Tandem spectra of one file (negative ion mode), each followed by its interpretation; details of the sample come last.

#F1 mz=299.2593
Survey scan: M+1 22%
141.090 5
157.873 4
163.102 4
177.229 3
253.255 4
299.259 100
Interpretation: Ion formula C18H35O3-; adduct and structure open. Observed at 228 s. Energy setting: 30.

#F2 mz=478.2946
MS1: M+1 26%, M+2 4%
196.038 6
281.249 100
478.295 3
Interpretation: Tentatively the lipid LPE 18:1 (C23H46NO7P, [M-H]-). Confidence 0.56. Observed at 229 s. Energy setting: 30.
Fragment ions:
  196.038 = C5H11NO5P-
  281.249 = C18H33O2-
  478.295 = C23H45NO7P- precursor

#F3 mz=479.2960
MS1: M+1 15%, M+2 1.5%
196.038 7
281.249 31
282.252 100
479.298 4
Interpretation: Ion formula C23H45NO7P-; adduct and structure open. The selected precursor is its M+1 isotope peak. Observed at 229 s. Energy setting: 30.

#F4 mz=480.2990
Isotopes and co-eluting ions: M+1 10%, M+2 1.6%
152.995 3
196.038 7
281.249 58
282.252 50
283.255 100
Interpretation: Probably LPE 18:1, C23H46NO7P, as [M-H]-. The selected precursor is its M+2 isotope peak. Confidence 0.89. Observed at 229 s. Energy setting: 30.

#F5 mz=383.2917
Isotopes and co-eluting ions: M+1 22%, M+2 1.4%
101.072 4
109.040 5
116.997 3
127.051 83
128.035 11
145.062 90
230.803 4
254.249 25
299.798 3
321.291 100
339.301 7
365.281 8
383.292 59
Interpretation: [M-H]- of C21H40N2O4; probably Gln-C16:0, CCCCCCCCCCCCCCCC(=O)NC(CCC(N)=O)C(=O)O or a near isomer. Class: Carboxylic acids and derivatives. Confidence 0.86. Observed at 229 s. Energy setting: 30.
Fragment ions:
  109.040 = C5H5N2O-
  127.051 = C5H7N2O2-
  128.035 = C5H6NO3-
  145.062 = C5H9N2O3-
  254.249 = C16H32NO-
  321.291 = C20H37N2O-
  339.301 = C20H39N2O2-
  365.281 = C21H37N2O3-
  383.292 = C21H39N2O4- precursor
Possible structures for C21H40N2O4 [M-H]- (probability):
  Gln-C16:0, CCCCCCCCCCCCCCCC(=O)NC(CCC(N)=O)C(=O)O 0.86
  other 0.14

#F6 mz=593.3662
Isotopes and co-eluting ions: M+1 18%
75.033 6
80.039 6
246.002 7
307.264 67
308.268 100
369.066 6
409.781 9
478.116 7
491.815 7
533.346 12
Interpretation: Ion formula C29H55NO9P-; adduct and structure open. The selected precursor is its M+1 isotope peak. Observed at 230 s. Energy setting: 30.

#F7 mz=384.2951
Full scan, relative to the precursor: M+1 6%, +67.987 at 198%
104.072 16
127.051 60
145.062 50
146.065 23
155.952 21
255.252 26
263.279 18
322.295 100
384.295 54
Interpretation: Ion formula C21H39N2O4-; adduct and structure open. The selected precursor is its M+1 isotope peak. Observed at 230 s. Energy setting: 30.

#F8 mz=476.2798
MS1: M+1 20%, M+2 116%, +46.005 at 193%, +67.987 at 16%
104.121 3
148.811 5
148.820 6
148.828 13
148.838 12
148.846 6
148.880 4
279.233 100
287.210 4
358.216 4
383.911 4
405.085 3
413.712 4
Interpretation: C23H43NO7P-; most likely C23H44NO7P as [M-H]-. No structure assigned. Confidence 0.96. Observed at 230 s. Energy setting: 30.
Fragment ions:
  279.233 = C18H31O2-

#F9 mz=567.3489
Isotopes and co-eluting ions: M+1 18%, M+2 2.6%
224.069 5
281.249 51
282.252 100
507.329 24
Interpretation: Ion formula C27H53NO9P-; adduct and structure open. The selected precursor is its M+1 isotope peak. Observed at 231 s. Energy setting: 30.

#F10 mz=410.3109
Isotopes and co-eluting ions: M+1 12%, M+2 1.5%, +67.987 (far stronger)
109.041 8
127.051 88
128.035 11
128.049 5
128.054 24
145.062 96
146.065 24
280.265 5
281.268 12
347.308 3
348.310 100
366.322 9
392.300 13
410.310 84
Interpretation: Ion formula C23H41N2O4-; adduct and structure open. Class: Carboxylic acids and derivatives. The selected precursor is its M+1 isotope peak. Confidence 0.98. Observed at 231 s. Energy setting: 30.

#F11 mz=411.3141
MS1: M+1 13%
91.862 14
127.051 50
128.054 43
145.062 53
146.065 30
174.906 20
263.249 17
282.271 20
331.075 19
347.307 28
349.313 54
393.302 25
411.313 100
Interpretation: Tentative composition C23H41N2O4-. The selected precursor is its M+2 isotope peak. Observed at 231 s. Energy setting: 30.

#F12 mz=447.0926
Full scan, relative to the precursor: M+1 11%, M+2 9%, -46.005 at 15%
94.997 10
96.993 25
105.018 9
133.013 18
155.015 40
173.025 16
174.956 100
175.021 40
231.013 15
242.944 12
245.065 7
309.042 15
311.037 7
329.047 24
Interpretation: Likely inorganic or metal-containing ion. A better scan would help confirm this. Confidence 0.78. Observed at 231 s. Energy setting: 30.

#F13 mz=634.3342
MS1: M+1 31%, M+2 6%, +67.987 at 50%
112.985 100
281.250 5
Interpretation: Tentative composition C28H54NNaO11P-. This ion alone may not settle the call. Confidence 0.73. Observed at 232 s. Energy setting: 30.
Fragment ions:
  112.985 = C2H2NaO4-
  281.250 = C18H33O2-

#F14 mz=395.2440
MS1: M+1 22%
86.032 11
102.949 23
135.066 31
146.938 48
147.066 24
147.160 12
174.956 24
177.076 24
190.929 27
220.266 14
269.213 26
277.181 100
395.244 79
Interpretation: Tentatively CC(C)(C)c1cc(CCC(=O)OCC(CO)(CO)CO)cc(C(C)(C)C)c1O (C22H36O6, [M-H]-). Confidence 0.51. Observed at 233 s. Energy setting: 30.
Fragment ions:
  135.066 = C5H11O4-
  147.066 = C6H11O4-
  177.076 = C7H13O5-
  269.213 = C16H29O3-
  277.181 = C17H25O3-
  395.244 = C22H35O6- precursor
Possible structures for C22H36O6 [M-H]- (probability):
  CC(C)(C)c1cc(CCC(=O)OCC(CO)(CO)CO)cc(C(C)(C)C)c1O 0.51
  CCCCc1cc(CCC(=O)OCC(CO)(CO)CO)cc(CCCC)c1O 0.05
  other 0.44

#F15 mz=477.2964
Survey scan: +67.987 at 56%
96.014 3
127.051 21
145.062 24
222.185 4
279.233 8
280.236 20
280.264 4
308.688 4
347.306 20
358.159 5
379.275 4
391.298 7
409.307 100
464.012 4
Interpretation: Tentative composition C24H42N2NaO6-. This ion alone may not settle the call. Confidence 0.53. Observed at 233 s. Energy setting: 30.
Fragment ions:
  127.051 = C5H7N2O2-
  145.062 = C5H9N2O3-
  279.233 = C18H31O2-
  280.264 = C18H34NO-
  347.306 = C22H39N2O-
  391.298 = C23H39N2O3-
  409.307 = C23H41N2O4-

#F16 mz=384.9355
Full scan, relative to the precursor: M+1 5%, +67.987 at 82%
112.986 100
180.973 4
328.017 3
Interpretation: Likely salt cluster ion: C6O6F9Na2-. Confidence 0.94. Observed at 233 s. Energy setting: 30.

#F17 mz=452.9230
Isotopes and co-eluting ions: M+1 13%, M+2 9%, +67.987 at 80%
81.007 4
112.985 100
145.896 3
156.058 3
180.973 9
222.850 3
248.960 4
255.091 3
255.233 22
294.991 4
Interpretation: Likely inorganic or metal-containing ion. Confidence 0.80. Observed at 234 s. Energy setting: 30.

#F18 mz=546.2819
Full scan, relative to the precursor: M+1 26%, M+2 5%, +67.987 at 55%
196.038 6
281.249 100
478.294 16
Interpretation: Probably LPE 18:1, C23H46NO7P, as [M-H+HCOONa]-. This ion alone may not settle the call. Confidence 0.80. Observed at 234 s. Energy setting: 30.
Fragment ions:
  281.249 = C18H33O2-

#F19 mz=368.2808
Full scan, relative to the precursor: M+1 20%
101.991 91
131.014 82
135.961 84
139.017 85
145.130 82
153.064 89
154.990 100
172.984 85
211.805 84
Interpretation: Tentative composition C21H38NO4-. A better scan would help confirm this. Much of the strong signal is not assigned to this ion. Observed at 234 s. Energy setting: 30.

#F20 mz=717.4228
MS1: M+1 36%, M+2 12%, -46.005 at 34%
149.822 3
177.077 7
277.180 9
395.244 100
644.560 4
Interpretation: Ranked ion formulas (unconfirmed): C40H61O11- (score 0.59, explains 81%). Under C40H61O11-: peaks explained: 395.244 C22H35O6-, 277.180 C17H25O3-, 177.077 C7H13O5-. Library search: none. Observed at 235 s. Energy setting: 30.

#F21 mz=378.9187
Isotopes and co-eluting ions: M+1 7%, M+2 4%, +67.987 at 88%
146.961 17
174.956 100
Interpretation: Likely inorganic or metal-containing ion. Confidence 0.65. Observed at 235 s. Energy setting: 30.

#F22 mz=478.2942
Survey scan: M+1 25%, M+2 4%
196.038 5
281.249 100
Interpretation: Tentatively the lipid LPE 18:1 (C23H46NO7P, [M-H]-). Confidence 0.56. Observed at 236 s. Energy setting: 30.
Fragment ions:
  196.038 = C5H11NO5P-
  281.249 = C18H33O2-

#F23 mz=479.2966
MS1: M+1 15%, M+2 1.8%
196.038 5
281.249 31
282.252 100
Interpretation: Ion formula C23H45NO7P-; adduct and structure open. The selected precursor is its M+1 isotope peak. Observed at 236 s. Energy setting: 30.

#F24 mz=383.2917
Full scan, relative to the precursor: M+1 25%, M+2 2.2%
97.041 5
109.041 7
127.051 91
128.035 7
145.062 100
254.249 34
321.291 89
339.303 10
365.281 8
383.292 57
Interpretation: [M-H]- of C21H40N2O4; probably Gln-C16:0, CCCCCCCCCCCCCCCC(=O)NC(CCC(N)=O)C(=O)O or a near isomer. Class: Carboxylic acids and derivatives. Confidence 0.86. Observed at 236 s. Energy setting: 30.
Fragment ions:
  97.041 = C4H5N2O-
  109.041 = C5H5N2O-
  127.051 = C5H7N2O2-
  128.035 = C5H6NO3-
  145.062 = C5H9N2O3-
  254.249 = C16H32NO-
  321.291 = C20H37N2O-
  339.303 = C20H39N2O2-
  365.281 = C21H37N2O3-
  383.292 = C21H39N2O4- precursor
Possible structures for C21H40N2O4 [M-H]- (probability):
  Gln-C16:0, CCCCCCCCCCCCCCCC(=O)NC(CCC(N)=O)C(=O)O 0.86
  other 0.14

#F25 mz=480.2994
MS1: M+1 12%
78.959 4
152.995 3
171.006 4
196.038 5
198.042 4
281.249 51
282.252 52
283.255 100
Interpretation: Tentatively the lipid LPE 18:1 (C23H46NO7P, [M-H]-). The selected precursor is its M+2 isotope peak. Confidence 0.51. Observed at 236 s. Energy setting: 30.

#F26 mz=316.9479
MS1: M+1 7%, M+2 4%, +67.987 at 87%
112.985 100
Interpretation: Likely inorganic or metal-containing ion. Confidence 0.65. Observed at 237 s. Energy setting: 30.

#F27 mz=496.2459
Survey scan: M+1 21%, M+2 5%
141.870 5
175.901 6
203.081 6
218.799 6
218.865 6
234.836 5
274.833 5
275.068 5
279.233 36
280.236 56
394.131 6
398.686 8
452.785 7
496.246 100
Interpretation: Formula: undetermined. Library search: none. Observed at 237 s. Energy setting: 30.

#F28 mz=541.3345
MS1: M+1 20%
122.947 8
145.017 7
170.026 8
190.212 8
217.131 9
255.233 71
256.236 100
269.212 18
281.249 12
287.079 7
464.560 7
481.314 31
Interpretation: Ion formula C25H51NO9P-; adduct and structure open. The selected precursor is its M+1 isotope peak. Observed at 237 s. Energy setting: 30.

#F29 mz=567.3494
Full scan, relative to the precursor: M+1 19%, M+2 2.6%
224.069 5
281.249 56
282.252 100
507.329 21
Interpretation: Ion formula C27H53NO9P-; adduct and structure open. The selected precursor is its M+1 isotope peak. Observed at 238 s. Energy setting: 30.

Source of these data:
Organism: Helicoverpa armigera
MS platform: Thermo Fusion Tribrid Orbitrap
Preparation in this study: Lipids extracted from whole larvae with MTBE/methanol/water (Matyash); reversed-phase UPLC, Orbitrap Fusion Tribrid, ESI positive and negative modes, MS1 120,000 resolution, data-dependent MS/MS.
Treatment: artificial diet (control)
Time: mid response (12-24 h)
Material: whole larvae
Medium: artificial diet
Method: negative mode
Study: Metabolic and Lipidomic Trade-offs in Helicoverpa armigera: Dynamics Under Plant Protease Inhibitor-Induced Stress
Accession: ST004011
